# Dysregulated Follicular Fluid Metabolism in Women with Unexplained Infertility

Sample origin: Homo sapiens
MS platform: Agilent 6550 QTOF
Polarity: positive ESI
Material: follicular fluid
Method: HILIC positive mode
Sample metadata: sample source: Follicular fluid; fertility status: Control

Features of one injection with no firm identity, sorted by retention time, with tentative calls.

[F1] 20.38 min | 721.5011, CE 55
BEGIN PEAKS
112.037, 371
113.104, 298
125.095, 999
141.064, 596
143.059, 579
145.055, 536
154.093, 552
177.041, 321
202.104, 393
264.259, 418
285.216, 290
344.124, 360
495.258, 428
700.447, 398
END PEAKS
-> Small ions: 143.059 C9H7N2+. No formula scored well. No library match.

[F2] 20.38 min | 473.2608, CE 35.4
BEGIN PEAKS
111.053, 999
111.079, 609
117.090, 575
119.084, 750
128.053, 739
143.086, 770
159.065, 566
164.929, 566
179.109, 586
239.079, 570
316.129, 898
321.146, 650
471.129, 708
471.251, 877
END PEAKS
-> Small ions: 159.065 C8H7N4+, 119.084 C9H11+, 117.090 C6H13O2+, 111.079 C7H11O+. No formula scored well. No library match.

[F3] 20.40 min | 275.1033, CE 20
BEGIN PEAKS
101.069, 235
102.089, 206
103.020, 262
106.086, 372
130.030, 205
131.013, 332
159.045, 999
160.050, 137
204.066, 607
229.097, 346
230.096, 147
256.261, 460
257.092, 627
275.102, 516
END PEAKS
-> Mass differences fit H2O to 257.092, CH2O2 to 229.097. No formula scored well. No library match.

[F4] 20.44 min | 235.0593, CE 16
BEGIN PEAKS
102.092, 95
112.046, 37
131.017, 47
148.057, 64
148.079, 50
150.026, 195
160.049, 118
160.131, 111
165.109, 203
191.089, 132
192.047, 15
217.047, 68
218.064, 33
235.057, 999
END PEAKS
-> Mass differences fit H2O to 217.047. No formula scored well. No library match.

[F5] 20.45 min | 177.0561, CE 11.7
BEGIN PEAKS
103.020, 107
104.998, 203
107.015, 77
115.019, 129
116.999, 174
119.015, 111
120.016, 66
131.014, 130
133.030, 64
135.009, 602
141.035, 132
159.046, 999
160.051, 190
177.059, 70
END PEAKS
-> Likely aluminium adduct ion: AlC5H12NO4+.

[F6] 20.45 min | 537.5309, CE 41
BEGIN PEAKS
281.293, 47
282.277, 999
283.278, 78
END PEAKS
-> [M+H]+ of C34H68N2O2; a weak lead is N-[2-(hexadecanoylamino)ethyl]hexadecanamide, CCCCCCCCCCCCCCCC(=O)NCCNC(=O)CCCCCCCCCCCCCCC or something close to it.
Possible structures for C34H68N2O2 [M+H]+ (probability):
  N-[2-(hexadecanoylamino)ethyl]hexadecanamide, CCCCCCCCCCCCCCCC(=O)NCCNC(=O)CCCCCCCCCCCCCCC: 66%
  not listed: 34%
Peak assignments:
  282.277 C18H36NO+

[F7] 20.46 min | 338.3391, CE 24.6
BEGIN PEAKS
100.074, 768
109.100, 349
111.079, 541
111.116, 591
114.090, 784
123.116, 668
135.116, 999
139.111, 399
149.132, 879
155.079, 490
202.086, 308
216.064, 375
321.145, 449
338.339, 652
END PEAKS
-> Ion formula C22H44NO+; adduct and structure open.

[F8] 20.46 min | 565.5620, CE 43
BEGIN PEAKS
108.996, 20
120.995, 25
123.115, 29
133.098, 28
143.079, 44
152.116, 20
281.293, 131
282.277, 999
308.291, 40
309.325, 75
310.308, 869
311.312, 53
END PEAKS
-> Likely N-[2-(hexadecanoylamino)ethyl]octadecanamide, CCCCCCCCCCCCCCCCCC(=O)NCCNC(=O)CCCCCCCCCCCCCCC or a close isomer (C36H72N2O2, [M+H]+).
Possible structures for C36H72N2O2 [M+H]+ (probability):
  N-[2-(hexadecanoylamino)ethyl]octadecanamide, CCCCCCCCCCCCCCCCCC(=O)NCCNC(=O)CCCCCCCCCCCCCCC: 71%
  not listed: 29%
Peak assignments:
  308.291 C20H38NO+
  282.277 C18H36NO+
  281.293 C18H37N2+
  143.079 C6H11N2O2+

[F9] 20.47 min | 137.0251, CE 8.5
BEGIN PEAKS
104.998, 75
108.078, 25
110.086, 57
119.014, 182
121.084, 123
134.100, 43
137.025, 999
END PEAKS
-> Mass differences fit H2O to 119.014, CH4O to 104.998. No formula scored well. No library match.

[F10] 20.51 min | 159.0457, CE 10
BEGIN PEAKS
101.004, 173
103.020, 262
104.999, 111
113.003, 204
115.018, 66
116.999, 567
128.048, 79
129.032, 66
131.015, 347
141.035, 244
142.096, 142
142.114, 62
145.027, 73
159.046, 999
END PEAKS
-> Mass differences fit H2O to 141.035, C2H4 to 131.015, C3H6 to 116.999, C2H6O to 113.003. No formula scored well. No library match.

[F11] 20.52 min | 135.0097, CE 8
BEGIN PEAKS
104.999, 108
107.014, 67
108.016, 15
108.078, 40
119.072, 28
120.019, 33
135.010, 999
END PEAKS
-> Mass differences fit CO to 107.014, CH2O to 104.999. No formula scored well. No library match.

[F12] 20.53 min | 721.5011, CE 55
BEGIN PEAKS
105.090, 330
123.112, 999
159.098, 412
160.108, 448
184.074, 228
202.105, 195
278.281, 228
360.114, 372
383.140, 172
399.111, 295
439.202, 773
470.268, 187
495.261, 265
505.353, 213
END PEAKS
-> Small ions: 105.090 C5H13O2+. No formula scored well. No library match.

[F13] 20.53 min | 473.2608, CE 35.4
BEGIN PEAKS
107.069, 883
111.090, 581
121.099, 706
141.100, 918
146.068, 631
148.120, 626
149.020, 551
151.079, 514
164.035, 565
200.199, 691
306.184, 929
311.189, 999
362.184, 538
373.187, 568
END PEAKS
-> Small ions: 141.100 C7H13N2O+, 111.090 C6H11N2+. No formula scored well. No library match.

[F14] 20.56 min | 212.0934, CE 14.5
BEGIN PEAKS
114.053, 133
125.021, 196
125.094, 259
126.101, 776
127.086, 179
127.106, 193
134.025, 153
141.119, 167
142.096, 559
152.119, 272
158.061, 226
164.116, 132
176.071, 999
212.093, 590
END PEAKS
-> Mass differences fit 2 H2O to 176.071, 3 H2O to 158.061. Small ions: 164.116 C9H14N3+, 126.101 C6H12N3+. No formula scored well. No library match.

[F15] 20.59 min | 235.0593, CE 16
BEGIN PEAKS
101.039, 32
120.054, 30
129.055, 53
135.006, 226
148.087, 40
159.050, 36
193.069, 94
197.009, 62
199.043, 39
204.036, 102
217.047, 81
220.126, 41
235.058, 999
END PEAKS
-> Mass differences fit H2O to 217.047. Small ions: 120.054 C6H6N3+. No formula scored well. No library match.

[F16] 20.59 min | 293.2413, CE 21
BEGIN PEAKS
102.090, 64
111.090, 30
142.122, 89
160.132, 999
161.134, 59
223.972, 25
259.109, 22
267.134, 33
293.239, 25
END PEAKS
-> Tentatively Edetol, CC(O)CN(CCN(CC(C)O)CC(C)O)CC(C)O (C14H32N2O4, [M+H]+). The call may need more than this one scan.
Possible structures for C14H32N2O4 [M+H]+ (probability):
  Edetol, CC(O)CN(CCN(CC(C)O)CC(C)O)CC(C)O: 62%
  not listed: 38%
Peak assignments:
  293.239 C14H33N2O4+ (precursor)
  160.132 C8H18NO2+
  142.122 C8H16NO+
  102.090 C5H12NO+

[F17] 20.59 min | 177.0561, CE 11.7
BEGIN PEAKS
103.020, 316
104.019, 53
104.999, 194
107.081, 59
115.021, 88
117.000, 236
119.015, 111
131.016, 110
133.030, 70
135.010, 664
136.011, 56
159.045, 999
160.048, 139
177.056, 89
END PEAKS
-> Likely aluminium adduct ion: AlC5H12NO4+.

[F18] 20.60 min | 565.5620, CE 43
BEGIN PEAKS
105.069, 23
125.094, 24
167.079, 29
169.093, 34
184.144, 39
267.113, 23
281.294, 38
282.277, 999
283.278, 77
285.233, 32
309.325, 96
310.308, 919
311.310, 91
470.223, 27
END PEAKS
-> Likely N-[2-(hexadecanoylamino)ethyl]octadecanamide, CCCCCCCCCCCCCCCCCC(=O)NCCNC(=O)CCCCCCCCCCCCCCC or a close isomer (C36H72N2O2, [M+H]+).
Possible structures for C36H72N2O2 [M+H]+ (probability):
  N-[2-(hexadecanoylamino)ethyl]octadecanamide, CCCCCCCCCCCCCCCCCC(=O)NCCNC(=O)CCCCCCCCCCCCCCC: 71%
  not listed: 29%
Peak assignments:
  282.277 C18H36NO+

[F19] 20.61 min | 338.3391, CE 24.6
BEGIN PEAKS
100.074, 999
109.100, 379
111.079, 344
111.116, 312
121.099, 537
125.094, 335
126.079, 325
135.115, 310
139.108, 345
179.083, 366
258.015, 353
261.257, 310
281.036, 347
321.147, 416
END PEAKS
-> Best ion formula, uncertain: C22H44NO+. Much of the strong signal is not assigned to this ion.

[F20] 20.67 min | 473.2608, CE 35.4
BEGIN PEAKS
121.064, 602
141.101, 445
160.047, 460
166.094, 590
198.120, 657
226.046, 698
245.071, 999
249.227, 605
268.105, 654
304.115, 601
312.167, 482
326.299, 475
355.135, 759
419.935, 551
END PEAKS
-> No formula scored well. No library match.

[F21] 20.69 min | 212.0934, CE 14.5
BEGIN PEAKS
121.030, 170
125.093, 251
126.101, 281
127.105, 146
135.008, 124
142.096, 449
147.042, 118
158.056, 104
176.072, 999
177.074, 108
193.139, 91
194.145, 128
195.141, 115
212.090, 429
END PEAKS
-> Mass differences fit 2 H2O to 176.072, C3H9NO2 to 121.030. Small ions: 126.101 C6H12N3+. No formula scored well. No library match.

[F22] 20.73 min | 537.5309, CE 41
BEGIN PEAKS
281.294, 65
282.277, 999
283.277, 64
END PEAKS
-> [M+H]+ of C34H68N2O2; a weak lead is N-[2-(hexadecanoylamino)ethyl]hexadecanamide, CCCCCCCCCCCCCCCC(=O)NCCNC(=O)CCCCCCCCCCCCCCC or something close to it.
Possible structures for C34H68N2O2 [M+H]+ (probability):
  N-[2-(hexadecanoylamino)ethyl]hexadecanamide, CCCCCCCCCCCCCCCC(=O)NCCNC(=O)CCCCCCCCCCCCCCC: 50%
  not listed: 50%
Peak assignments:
  282.277 C18H36NO+

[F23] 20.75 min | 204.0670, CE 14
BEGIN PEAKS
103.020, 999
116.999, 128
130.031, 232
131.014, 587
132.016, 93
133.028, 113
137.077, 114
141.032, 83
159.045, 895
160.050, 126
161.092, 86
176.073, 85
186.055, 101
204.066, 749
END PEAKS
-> Mass differences fit H2O to 186.055, CH3NO to 159.045. No formula scored well. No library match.

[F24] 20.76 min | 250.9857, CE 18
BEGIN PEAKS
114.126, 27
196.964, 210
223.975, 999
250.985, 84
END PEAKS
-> Reads as inorganic or metal-containing ion. This scan alone may not settle the call.

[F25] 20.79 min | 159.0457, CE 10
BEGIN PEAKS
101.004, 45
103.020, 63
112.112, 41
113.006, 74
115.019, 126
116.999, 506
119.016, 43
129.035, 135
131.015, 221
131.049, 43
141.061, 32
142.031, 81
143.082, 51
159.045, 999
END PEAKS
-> Mass differences fit C2H4 to 131.015, CH2O to 129.035, C3H6 to 116.999. No formula scored well. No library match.

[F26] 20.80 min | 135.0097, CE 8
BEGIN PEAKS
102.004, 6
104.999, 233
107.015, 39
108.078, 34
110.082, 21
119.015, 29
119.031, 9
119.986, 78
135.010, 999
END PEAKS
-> Mass differences fit CO to 107.015, CH2O to 104.999. Ranked ion formulas (unconfirmed): C4H7O3S+ 0.40. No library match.

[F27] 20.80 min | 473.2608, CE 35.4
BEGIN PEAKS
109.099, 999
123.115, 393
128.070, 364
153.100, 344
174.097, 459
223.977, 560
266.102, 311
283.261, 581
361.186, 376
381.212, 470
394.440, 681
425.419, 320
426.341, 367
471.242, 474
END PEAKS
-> Small ions: 123.115 C9H15+. No formula scored well. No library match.

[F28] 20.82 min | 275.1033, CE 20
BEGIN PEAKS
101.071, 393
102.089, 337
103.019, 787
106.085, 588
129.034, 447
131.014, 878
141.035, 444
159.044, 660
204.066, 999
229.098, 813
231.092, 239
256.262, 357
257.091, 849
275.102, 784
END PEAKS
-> Mass differences fit CH2O2 to 229.098. Small ions: 106.085 C4H12NO2+. No formula scored well. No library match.

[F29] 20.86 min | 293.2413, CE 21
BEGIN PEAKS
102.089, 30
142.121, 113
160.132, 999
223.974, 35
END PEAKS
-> Tentatively Edetol, CC(O)CN(CCN(CC(C)O)CC(C)O)CC(C)O (C14H32N2O4, [M+H]+). The call may need more than this one scan.
Possible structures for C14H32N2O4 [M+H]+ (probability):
  Edetol, CC(O)CN(CCN(CC(C)O)CC(C)O)CC(C)O: 63%
  not listed: 37%
Peak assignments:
  160.132 C8H18NO2+
  142.121 C8H16NO+
